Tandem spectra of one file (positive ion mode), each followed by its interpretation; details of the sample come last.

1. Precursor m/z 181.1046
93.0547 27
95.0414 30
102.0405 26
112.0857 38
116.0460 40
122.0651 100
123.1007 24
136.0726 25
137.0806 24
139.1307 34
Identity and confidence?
Unknown. RT 2.1 min.

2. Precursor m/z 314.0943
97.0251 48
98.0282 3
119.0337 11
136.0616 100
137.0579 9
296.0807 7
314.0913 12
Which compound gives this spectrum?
Likely formula C11H15N5O4S ([M+H]+, ion C11H16N5O4S+). (p = 0.97). RT 2.0 min.
Chance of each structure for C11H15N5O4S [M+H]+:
  0.30 5'-Deoxy-5'-(methylsulfinyl)adenosine, C[S+]([O-])CC1OC(n2cnc3c(N)ncnc32)C(O)C1O
  0.70 none of these
Peaks:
  136.0616 C5H6N5+
  296.0807 C11H14N5O3S+ loss of H2O
  314.0913 precursor

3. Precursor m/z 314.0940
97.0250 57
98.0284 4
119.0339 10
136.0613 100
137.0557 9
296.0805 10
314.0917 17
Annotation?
Likely formula C11H15N5O4S ([M+H]+, ion C11H16N5O4S+). Class: 5'-deoxyribonucleosides. (p = 0.98). RT 2.6 min.
Chance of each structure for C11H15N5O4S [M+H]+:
  0.30 5'-Deoxy-5'-(methylsulfinyl)adenosine, C[S+]([O-])CC1OC(n2cnc3c(N)ncnc32)C(O)C1O
  0.70 none of these
Peaks:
  137.0557 C3H9N2O4+
  296.0805 C11H14N5O3S+ loss of H2O
  314.0917 precursor

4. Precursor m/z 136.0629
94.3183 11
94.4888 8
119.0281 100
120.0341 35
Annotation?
Ion formula C5H6N5+; adduct and structure open. Much of the strong signal is not assigned to this ion. RT 2.6 min.

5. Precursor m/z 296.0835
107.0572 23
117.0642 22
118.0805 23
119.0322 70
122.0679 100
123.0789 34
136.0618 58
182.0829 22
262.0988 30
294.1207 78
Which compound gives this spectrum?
Ion formula C11H14N5O3S+; adduct and structure open. This ion alone may not settle the call. RT 2.1 min.

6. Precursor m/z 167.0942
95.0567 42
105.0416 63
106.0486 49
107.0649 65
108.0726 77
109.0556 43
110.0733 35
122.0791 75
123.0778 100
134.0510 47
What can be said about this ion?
Not annotated. RT 2.0 min.

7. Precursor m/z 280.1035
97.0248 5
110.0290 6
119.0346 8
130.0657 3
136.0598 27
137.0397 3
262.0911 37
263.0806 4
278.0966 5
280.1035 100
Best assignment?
Likely formula C11H13N5O4 ([M+H]+, ion C11H14N5O4+). (p = 0.72). RT 2.7 min.
Chance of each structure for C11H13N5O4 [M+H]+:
  0.31 decoyinine, C=C1OC(CO)(n2cnc3c(N)ncnc32)C(O)C1O
  0.04 CC(=O)C1OC(n2cnc3c(N)ncnc32)C(O)C1O
  0.65 none of these
Peaks:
  130.0657 C9H8N+
  262.0911 C11H12N5O3+ loss of H2O
  280.1035 precursor

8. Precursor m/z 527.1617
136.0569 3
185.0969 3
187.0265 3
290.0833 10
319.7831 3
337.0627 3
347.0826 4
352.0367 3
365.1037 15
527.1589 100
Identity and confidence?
Precursor loses C6H10O5 to 365.1037. RT 2.0 min.

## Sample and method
Acquired on: micrOTOF-Q II
Study design: Marine bacteria isolated from Brazilian waters were grown in A1 liquid medium and extracted with ethyl acetate. The design compares different isolates against a medium-only control.
Preparation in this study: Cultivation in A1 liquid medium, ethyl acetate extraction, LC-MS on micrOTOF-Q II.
Extract: ethyl acetate
Medium: A1 liquid medium
Method: micrOTOF-Q II
Run type: medium control
Material: bacterial culture extract
Title: Marine Bacteria from Sao / Brazil
